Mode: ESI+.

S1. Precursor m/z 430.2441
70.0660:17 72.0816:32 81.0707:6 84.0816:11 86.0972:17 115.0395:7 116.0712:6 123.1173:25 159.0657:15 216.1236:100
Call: Tentative composition C21H36NO8+. Estimated probability 0.58. RT 9.5 min.
Annotated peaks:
  m/z 70.0660 C4H8N+
  m/z 72.0816 C4H10N+
  m/z 81.0707 C6H9+
  m/z 84.0816 C5H10N+
  m/z 86.0972 C5H12N+
  m/z 115.0395 C5H7O3+
  m/z 116.0712 C5H10NO2+
  m/z 123.1173 C9H15+
  m/z 159.0657 C7H11O4+
  m/z 216.1236 C10H18NO4+
Structure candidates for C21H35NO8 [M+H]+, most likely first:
  CC1(C)CC(OC(=O)CCCC(=O)O)CC(C)(C)N1CCOC(=O)CCCC(=O)O (in silico) 14%
  not listed 86%

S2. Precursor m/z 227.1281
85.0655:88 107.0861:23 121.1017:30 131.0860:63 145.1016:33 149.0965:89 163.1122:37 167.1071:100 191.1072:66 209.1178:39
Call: Mass differences fit H2O to 209.1178, 2 H2O to 191.1072, C2H4O2 to 167.1071, CH2O2 + H2O to 163.1122. Small ions: 121.1017 C9H13+, 107.0861 C8H11+, 85.0655 C5H9O+. RT 9.5 min.

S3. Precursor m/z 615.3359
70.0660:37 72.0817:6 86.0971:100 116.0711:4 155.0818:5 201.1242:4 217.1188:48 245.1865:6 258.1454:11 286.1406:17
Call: Tentative composition C27H47N6O10+. This ion alone may not settle the call. Estimated probability 0.63. RT 9.6 min.
Annotated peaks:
  m/z 70.0660 C4H8N+
  m/z 72.0817 C4H10N+
  m/z 86.0971 C5H12N+
  m/z 116.0711 C5H10NO2+
  m/z 155.0818 C7H11N2O2+
  m/z 201.1242 C9H17N2O3+
  m/z 217.1188 C9H17N2O4+
  m/z 245.1865 C12H25N2O3+
  m/z 258.1454 C11H20N3O4+
  m/z 286.1406 C12H20N3O5+

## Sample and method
Source: Mus musculus
Mass spectrometer: Q-Exactive
Study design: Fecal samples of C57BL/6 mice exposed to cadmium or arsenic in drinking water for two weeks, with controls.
Run details: method: nanoLC Q-Exactive positive DDA; material: feces; medium: drinking water; time: 2 weeks exposure; strain: C57BL/6
Title: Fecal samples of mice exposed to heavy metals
